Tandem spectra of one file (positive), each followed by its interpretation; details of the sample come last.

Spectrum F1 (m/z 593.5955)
180.0680:12 300.2995:13 309.3396:15 310.3109:100[C20H40NO+] 311.3162:35 311.3510:9 326.9016:8 327.3409:8 407.3686:10 533.4880:8 534.2641:7 591.5662:8
-> Tentatively CCCCCCCCCCCCCCCCCC(=O)NCCNC(=O)CCCCCCCCCCCCCCCCC or a related isomer (C38H76N2O2, [M+H]+). RT 11.6 min.
Ranked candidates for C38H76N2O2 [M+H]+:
0.58 CCCCCCCCCCCCCCCCCC(=O)NCCNC(=O)CCCCCCCCCCCCCCCCC
0.42 other

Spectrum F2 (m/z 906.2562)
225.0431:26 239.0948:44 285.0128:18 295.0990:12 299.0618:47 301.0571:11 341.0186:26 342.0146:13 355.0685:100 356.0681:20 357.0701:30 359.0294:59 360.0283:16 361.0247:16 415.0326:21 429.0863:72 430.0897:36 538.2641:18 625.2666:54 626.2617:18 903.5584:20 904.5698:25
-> Reads as siloxane background ion. RT 11.6 min.

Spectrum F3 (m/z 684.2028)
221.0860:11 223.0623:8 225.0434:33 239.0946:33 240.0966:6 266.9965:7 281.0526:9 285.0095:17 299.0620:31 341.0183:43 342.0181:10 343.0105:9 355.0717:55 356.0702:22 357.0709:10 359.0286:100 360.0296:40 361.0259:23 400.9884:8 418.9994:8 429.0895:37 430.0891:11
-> Reads as siloxane background ion. RT 11.8 min.

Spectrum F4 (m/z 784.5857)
179.0673:8 184.0754:100[C12H10NO+] 217.1089:17[C13H15NO2+•] 217.1678:10 265.2866:9 304.1654:15[C14H27NO4P+] 320.2655:16 387.1956:11 439.2911:12 457.2560:8 522.2430:11 523.2239:15 538.4066:8 592.5446:7 598.5043:12 599.4849:21 675.5392:8 711.2281:10 717.5722:8 738.7144:8 767.6033:8 781.5382:9
-> Ion C44H83NO8P+, likely [M+H]+ of C44H82NO8P; structure open. Likely class: Glycerophospholipids. RT 11.9 min.

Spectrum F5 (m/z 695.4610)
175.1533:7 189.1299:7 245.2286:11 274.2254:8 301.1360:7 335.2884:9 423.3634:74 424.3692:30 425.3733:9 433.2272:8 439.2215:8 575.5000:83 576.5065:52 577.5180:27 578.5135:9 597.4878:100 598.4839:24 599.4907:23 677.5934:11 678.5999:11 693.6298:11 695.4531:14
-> Ion formula C37H69NaO8P+; adduct and structure open. RT 12.1 min.

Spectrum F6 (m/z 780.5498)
184.0735:100 184.1071:7 190.1496:6 208.9961:7 337.2777:7 390.1502:7 393.3959:8 575.4965:17 576.5023:7 597.4856:69 598.4942:20 599.4989:8 607.5599:6 611.4504:6 614.3533:6 721.4717:26 722.4875:19[C39H72NaO8P+•] 739.4180:16 741.4711:11 759.4692:13 778.5317:19 780.5557:28[C42H80NNaO8P+ (precursor)]
-> Ion formula probably C42H80NNaO8P+. Likely class: Glycerophospholipids. RT 12.1 min.

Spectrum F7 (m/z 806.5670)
165.0122:8 195.0074:10 226.9500:11 330.8460:8 342.8645:15 601.5140:22 602.5184:20 621.4824:13[C34H70O7P+] 623.4963:100 623.6261:9 624.5005:33 625.5078:21 634.2888:10 637.5245:9 717.4491:18 720.3813:8 745.4827:8 747.4947:47[C43H72O8P+ (loss of C3H9N)] 748.4949:34 772.4063:14 784.4676:10 806.5632:45[C46H81NO8P+ (precursor)]
-> Ion formula probably C46H81NO8P+. Likely class: Glycerophospholipids. RT 12.1 min.

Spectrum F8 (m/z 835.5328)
226.9519:4 239.2355:9[C16H31O+] 283.0161:9[C15H8O4P+] 374.0055:5 445.7454:5 484.2682:5 573.4939:5 575.5029:100[C37H67O4+] 576.5092:32 577.5073:16 599.5008:7[C39H67O4+] 608.6647:5 631.8355:6
-> Ion C43H80O13P+, likely [M+H]+ of C43H79O13P; structure open. Likely class: Glycerophospholipids. RT 12.2 min.

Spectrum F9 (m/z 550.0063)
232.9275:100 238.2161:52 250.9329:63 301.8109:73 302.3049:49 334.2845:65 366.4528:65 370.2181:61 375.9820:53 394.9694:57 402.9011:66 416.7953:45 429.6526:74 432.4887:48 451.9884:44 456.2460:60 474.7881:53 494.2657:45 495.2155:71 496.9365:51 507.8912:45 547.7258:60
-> Reads as inorganic or metal-containing ion. RT 12.3 min.

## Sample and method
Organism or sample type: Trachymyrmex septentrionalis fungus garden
MS platform: maXis
Sample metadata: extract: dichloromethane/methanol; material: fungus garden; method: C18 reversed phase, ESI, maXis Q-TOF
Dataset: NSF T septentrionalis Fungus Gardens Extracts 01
